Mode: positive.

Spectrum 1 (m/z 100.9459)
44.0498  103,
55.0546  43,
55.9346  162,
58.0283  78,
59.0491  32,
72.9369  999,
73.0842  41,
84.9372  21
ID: Reads as inorganic or metal-containing ion.

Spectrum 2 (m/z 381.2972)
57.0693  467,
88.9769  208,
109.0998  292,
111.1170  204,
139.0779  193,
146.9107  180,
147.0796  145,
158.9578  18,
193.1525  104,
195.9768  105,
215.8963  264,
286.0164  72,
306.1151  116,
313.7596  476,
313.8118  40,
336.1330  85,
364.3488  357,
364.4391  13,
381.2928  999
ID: Fragments with one fitting formula: 111.1170 C8H15+, 57.0693 C4H9+. No confident formula. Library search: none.

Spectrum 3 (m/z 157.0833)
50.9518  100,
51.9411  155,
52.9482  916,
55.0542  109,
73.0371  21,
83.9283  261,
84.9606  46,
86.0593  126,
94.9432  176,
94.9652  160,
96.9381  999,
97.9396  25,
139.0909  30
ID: Reads as inorganic or metal-containing ion.

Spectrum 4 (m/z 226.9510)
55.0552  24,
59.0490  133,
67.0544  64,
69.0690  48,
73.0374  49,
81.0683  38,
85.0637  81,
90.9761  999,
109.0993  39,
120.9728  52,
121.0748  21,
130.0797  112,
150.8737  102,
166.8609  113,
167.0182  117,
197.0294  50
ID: No confident formula. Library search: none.

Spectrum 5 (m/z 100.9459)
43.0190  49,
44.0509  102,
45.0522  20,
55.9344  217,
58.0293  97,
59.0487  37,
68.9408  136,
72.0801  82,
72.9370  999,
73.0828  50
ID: Reads as inorganic or metal-containing ion.

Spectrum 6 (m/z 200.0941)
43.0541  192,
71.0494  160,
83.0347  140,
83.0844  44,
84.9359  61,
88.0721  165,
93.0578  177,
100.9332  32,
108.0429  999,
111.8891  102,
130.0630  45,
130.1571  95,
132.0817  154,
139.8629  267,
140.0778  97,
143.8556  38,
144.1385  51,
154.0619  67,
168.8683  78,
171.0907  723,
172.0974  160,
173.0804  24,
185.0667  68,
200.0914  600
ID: Fragments with one fitting formula: 171.0907 C11H11N2+, 43.0541 C3H7+. No confident formula. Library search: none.

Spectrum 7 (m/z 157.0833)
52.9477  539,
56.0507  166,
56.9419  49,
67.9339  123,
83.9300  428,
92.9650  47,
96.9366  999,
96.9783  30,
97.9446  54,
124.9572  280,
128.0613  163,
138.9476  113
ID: Reads as inorganic or metal-containing ion.

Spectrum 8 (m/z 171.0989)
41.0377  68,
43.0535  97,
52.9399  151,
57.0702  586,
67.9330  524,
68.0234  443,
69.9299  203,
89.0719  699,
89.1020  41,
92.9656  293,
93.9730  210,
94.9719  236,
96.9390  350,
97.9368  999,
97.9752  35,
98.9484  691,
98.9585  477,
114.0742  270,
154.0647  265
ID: Fragments with one fitting formula: 57.0702 C4H9+, 43.0535 C3H7+, 41.0377 C3H5+. No confident formula. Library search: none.

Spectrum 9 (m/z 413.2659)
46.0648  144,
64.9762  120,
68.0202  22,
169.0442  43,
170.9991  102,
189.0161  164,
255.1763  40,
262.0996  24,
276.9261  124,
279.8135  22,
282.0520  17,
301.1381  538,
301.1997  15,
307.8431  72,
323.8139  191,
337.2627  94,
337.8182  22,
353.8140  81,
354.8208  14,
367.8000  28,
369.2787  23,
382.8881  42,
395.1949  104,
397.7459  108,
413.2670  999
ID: The ion is C24H38NaO4+.

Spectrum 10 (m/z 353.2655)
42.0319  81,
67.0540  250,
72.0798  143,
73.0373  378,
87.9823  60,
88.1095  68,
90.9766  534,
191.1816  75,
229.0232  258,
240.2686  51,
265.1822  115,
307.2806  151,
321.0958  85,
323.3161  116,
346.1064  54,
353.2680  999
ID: Fragments with one fitting formula: 72.0798 C4H10N+, 67.0540 C5H7+. No confident formula. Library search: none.

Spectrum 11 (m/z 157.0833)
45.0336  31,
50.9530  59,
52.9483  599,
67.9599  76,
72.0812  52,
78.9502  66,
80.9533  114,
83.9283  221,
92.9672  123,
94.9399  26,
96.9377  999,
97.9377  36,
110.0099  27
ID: Reads as inorganic or metal-containing ion.

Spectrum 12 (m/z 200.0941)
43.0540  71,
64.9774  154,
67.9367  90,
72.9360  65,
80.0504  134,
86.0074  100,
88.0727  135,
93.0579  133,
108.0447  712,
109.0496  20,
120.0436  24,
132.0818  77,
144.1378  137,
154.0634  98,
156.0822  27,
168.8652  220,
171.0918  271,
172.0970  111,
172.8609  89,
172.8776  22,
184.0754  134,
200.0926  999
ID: Fragments with one fitting formula: 171.0918 C11H11N2+, 43.0540 C3H7+. No confident formula. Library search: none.

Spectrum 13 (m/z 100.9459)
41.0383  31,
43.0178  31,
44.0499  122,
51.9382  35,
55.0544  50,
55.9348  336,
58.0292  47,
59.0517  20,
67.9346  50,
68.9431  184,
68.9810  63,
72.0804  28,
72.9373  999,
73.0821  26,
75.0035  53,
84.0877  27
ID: Reads as inorganic or metal-containing ion.

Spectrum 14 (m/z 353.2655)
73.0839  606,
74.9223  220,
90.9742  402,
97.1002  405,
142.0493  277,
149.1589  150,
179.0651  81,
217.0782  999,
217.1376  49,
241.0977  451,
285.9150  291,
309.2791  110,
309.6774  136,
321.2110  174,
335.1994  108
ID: Fragments with one fitting formula: 142.0493 C6H8NO3+, 97.1002 C7H13+. No confident formula. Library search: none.

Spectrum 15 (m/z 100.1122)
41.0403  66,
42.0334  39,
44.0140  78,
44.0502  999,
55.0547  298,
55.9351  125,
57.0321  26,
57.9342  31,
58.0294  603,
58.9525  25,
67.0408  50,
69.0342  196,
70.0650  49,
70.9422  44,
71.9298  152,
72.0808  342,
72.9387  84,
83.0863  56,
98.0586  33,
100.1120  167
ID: Losses from the precursor: C2H4 to 72.0808, C2H7N to 55.0547, C4H8 to 44.0502. [M+H-H2O]+ of C6H15NO; best candidate, uncertain: N,N-Diethylethanolamine, CCN(CC)CCO. This ion alone may not settle the call.

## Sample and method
Organism or sample type: Homo sapiens
Acquired on: 6545 Q-TOF LC/MS
Study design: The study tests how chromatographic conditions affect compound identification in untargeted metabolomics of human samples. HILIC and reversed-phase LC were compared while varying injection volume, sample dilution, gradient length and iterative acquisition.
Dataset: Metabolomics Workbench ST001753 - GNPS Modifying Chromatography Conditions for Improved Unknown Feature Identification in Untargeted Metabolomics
